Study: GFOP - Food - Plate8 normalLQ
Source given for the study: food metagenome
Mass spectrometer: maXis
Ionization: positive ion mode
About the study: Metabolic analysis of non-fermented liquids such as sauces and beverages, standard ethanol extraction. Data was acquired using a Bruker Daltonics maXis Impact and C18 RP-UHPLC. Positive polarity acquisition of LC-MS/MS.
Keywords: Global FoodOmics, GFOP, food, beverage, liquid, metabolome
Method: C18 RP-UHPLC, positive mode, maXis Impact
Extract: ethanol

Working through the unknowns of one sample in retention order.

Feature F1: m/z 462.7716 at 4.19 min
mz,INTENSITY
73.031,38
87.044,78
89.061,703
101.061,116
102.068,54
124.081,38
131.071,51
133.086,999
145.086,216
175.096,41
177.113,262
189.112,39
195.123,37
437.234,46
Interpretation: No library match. No confident formula. Fragments with one fitting formula: 145.086 C7H13O3+, 87.044 C4H7O2+.

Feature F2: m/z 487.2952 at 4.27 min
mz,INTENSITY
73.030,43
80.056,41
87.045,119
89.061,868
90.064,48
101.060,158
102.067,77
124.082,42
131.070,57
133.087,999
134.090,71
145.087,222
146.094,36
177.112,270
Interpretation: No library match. No confident formula. Fragments with one fitting formula: 145.087 C7H13O3+, 131.070 C6H11O3+, 101.060 C5H9O2+.

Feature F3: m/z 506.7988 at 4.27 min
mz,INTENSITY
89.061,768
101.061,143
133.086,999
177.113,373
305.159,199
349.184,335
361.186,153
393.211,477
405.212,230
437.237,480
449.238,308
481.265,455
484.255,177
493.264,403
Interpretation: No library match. No confident formula.

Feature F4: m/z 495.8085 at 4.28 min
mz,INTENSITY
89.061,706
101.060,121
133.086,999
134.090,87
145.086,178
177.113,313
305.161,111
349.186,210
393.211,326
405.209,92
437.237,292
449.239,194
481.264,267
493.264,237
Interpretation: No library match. No confident formula. Fragments with one fitting formula: 145.086 C7H13O3+, 101.060 C5H9O2+.

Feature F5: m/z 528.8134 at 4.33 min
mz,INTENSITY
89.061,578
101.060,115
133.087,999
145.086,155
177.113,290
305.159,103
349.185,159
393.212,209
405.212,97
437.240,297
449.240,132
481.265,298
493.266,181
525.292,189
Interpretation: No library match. No confident formula. Fragments with one fitting formula: 145.086 C7H13O3+.

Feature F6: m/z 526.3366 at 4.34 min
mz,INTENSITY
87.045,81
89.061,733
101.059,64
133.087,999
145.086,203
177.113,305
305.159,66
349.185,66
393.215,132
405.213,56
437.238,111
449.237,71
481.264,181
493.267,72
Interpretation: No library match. No confident formula. Fragments with one fitting formula: 145.086 C7H13O3+, 101.059 C5H9O2+.

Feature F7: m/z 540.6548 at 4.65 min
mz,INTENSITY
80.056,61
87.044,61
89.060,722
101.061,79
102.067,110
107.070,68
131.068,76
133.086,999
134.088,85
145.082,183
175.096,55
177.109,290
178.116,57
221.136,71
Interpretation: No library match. No confident formula. Fragments with one fitting formula: 107.070 C4H11O3+, 102.067 C3H8N3O+, 89.060 C4H9O2+, 87.044 C4H7O2+. Possible markers: 89.060 (polyethylene glycol unit).

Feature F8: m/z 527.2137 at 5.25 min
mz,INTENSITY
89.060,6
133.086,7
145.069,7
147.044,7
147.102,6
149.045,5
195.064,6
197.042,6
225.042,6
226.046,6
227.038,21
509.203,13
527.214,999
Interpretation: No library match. No confident formula. Precursor loses H2O to 509.203. Fragments with one fitting formula: 149.045 C5H9O5+, 147.102 C7H15O3+, 89.060 C4H9O2+. Possible markers: 89.060 (polyethylene glycol unit).

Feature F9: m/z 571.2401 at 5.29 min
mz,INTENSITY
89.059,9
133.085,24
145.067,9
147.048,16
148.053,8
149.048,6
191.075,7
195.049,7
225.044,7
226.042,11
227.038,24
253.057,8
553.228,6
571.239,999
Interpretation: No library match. No confident formula. Precursor loses H2O to 553.228. Fragments with one fitting formula: 89.059 C4H9O2+. Possible markers: 89.059 (polyethylene glycol unit).

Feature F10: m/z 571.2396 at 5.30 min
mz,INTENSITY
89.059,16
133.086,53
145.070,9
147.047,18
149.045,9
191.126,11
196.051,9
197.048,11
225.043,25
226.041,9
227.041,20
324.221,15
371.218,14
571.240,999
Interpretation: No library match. No confident formula.

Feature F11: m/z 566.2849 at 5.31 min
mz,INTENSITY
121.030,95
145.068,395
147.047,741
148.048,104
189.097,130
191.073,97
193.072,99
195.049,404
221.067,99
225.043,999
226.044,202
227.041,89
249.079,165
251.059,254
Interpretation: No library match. No confident formula.

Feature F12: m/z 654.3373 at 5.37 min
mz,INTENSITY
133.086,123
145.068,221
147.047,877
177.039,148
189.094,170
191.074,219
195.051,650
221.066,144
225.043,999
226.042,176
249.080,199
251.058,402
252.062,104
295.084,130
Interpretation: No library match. No confident formula.

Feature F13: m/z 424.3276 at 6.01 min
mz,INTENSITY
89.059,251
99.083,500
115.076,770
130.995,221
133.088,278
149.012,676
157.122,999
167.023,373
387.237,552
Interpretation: Composition C21H46NO7+; not identified further. This scan alone may not settle the call.

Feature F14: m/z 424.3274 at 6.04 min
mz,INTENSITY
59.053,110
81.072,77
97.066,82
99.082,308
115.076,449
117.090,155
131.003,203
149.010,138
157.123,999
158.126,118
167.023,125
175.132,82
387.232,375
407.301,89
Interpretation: Composition C21H46NO7+; not identified further. This scan alone may not settle the call.

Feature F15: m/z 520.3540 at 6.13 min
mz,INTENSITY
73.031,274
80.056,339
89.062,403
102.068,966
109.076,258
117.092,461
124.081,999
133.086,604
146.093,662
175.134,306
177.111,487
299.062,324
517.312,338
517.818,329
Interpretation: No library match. No confident formula. Fragments with one fitting formula: 146.093 C5H12N3O2+, 117.092 C6H13O2+, 109.076 C6H9N2+.

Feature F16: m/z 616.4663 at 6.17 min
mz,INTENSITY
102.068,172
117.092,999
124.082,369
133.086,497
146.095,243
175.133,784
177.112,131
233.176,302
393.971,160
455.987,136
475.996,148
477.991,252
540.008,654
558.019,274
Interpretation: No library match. No confident formula. Fragments with one fitting formula: 117.092 C6H13O2+.

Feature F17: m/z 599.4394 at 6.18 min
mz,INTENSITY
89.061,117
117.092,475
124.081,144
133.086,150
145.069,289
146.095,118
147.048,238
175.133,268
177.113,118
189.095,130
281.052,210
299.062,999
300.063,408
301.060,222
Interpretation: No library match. No confident formula. Fragments with one fitting formula: 117.092 C6H13O2+.

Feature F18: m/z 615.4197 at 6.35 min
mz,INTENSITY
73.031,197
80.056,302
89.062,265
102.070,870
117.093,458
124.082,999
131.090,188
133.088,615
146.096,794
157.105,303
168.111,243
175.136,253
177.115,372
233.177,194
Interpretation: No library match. No confident formula. Fragments with one fitting formula: 146.096 C10H12N+.

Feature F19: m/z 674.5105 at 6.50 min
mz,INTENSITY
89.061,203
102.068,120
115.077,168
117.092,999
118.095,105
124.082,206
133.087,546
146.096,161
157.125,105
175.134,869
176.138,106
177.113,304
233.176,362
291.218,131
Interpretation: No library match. No confident formula. Fragments with one fitting formula: 146.096 C10H12N+.

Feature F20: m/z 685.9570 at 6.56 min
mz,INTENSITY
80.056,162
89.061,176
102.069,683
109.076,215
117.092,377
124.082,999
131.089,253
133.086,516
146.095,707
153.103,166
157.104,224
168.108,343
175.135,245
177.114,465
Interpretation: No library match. No confident formula. Fragments with one fitting formula: 153.103 C8H13N2O+, 109.076 C6H9N2+.

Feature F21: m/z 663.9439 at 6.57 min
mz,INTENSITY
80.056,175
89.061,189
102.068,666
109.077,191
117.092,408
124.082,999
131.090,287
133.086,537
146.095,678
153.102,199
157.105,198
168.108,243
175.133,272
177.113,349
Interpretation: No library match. No confident formula. Fragments with one fitting formula: 117.092 C6H13O2+, 109.077 C6H9N2+.

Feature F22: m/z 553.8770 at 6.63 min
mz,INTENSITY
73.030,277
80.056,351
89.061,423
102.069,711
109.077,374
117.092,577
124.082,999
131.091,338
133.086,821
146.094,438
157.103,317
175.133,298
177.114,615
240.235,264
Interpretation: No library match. No confident formula. Fragments with one fitting formula: 109.077 C6H9N2+.

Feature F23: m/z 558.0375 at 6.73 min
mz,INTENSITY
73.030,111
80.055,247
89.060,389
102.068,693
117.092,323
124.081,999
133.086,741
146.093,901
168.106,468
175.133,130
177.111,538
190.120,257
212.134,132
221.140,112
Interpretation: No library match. No confident formula. Fragments with one fitting formula: 89.060 C4H9O2+. Possible markers: 89.060 (polyethylene glycol unit).

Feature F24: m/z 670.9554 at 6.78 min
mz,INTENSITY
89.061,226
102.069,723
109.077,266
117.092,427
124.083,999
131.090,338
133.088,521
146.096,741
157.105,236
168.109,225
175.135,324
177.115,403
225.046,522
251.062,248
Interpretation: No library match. No confident formula.

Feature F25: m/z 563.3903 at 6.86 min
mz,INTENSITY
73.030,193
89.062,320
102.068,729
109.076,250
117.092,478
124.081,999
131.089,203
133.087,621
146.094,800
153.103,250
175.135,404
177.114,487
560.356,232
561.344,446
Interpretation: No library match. No confident formula. Fragments with one fitting formula: 153.103 C8H13N2O+, 117.092 C6H13O2+, 109.076 C6H9N2+.

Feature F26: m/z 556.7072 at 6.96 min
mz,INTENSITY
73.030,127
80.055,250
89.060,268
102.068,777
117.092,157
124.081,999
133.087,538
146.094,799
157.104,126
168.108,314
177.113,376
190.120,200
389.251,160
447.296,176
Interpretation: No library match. No confident formula. Fragments with one fitting formula: 117.092 C6H13O2+, 89.060 C4H9O2+. Possible markers: 89.060 (polyethylene glycol unit).

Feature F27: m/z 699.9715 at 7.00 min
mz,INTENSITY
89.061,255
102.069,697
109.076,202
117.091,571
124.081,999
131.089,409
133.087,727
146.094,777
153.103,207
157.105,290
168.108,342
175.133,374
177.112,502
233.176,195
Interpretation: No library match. No confident formula. Fragments with one fitting formula: 153.103 C8H13N2O+, 117.091 C6H13O2+, 109.076 C6H9N2+.

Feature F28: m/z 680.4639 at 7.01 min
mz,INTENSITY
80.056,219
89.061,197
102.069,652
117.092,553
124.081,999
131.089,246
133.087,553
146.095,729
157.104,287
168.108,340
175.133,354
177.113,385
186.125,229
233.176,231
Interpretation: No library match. No confident formula.

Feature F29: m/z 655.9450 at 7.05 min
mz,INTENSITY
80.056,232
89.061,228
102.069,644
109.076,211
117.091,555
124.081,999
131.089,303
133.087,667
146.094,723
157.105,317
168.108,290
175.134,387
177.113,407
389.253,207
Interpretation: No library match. No confident formula. Fragments with one fitting formula: 117.091 C6H13O2+, 109.076 C6H9N2+.
